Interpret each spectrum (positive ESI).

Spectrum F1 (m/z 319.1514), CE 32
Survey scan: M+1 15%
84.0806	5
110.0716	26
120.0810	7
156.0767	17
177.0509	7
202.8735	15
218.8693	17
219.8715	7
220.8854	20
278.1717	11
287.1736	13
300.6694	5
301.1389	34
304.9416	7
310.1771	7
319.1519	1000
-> Low-mass fragments fit 156.0767 C6H10N3O2+, 120.0810 C8H10N+, 110.0716 C5H8N3+, 84.0806 C5H10N+. Possible markers: 120.0810 (phenylalanine immonium), 110.0716 (histidine immonium), 84.0806 (lysine or pipecolate immonium). RT 8.4 min.

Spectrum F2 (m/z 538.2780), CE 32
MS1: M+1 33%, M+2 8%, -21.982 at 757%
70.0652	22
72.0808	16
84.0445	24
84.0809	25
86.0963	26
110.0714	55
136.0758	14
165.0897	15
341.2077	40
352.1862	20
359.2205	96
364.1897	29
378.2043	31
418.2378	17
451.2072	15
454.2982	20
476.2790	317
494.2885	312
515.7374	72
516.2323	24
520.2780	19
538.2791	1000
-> Likely formula C29H41NO7 ([M+Na]+, ion C29H41NNaO7+). Another ion of the same compound would help confirm this. RT 8.4 min.

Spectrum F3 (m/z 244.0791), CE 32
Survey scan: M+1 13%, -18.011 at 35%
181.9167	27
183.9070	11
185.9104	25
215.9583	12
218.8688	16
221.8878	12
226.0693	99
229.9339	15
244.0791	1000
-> Likely formula C8H15NO6 ([M+Na]+, ion C8H15NNaO6+). RT 8.4 min.

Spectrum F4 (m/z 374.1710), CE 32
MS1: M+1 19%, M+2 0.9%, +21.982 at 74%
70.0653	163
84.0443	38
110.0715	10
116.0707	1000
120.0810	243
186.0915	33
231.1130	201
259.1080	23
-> Tentatively O=C1CCC(C(=O)NC(Cc2ccccc2)C(=O)N2CCCC2C(=O)O)N1 or a related isomer (C19H23N3O5, [M+H]+). RT 8.4 min.
Chance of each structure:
  O=C1CCC(C(=O)NC(Cc2ccccc2)C(=O)N2CCCC2C(=O)O)N1 as [M+H]+, p=0.62
  Glu-Phe-Pro, NC(CCC(=O)O)C(=O)NC(Cc1ccccc1)C(=O)N1CCCC1C(=O)O as [M+H-H2O]+, p=0.08
  other, p=0.30

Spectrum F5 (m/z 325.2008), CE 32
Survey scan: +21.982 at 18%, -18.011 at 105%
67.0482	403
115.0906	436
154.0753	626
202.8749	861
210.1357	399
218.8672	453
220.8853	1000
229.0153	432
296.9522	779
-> Composition C18H29O5+; not identified further. This scan alone may not settle the call. Much of the strong signal is not assigned to this ion. RT 8.4 min.

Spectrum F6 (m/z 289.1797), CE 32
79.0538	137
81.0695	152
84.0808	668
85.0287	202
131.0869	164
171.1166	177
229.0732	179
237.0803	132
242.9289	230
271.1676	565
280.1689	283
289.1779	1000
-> Low-mass fragments fit 171.1166 C13H15+, 85.0287 C4H5O2+, 84.0808 C5H10N+, 81.0695 C6H9+, 79.0538 C6H7+. Possible markers: 84.0808 (lysine or pipecolate immonium). The spectrum may be mixed. RT 8.4 min.

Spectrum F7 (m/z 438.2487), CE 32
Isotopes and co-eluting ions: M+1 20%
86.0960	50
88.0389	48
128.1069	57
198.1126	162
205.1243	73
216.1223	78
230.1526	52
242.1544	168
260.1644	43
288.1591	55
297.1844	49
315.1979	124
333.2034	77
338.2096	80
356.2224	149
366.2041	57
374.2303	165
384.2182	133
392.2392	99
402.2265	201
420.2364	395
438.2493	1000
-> Tentative composition C23H36NO7+. This scan alone may not settle the call. RT 8.4 min.

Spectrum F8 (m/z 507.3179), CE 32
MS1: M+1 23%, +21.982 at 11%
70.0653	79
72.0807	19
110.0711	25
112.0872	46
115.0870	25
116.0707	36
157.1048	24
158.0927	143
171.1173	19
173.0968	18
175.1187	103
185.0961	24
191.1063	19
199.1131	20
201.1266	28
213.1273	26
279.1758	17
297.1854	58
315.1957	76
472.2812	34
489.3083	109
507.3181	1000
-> Assigned ions: 489.3083 C26H41N4O5+, 175.1187 C6H15N4O2+, 158.0927 C6H12N3O2+. Likely formula C26H42N4O6 ([M+H]+, ion C26H43N4O6+). RT 8.4 min.

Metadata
Sample origin: Homo sapiens
Acquired on: Thermo Q Exactive HF-X Orbitrap
Clinical group: low semen quality
Birth outcome: Not-live birth
Material: seminal plasma
Run details: seminal quality: LSQ; chromatography: Reversed phase; Acquity UPLC HSS T3 C18 (100 x 2.1mm, 1.8um)
Dataset: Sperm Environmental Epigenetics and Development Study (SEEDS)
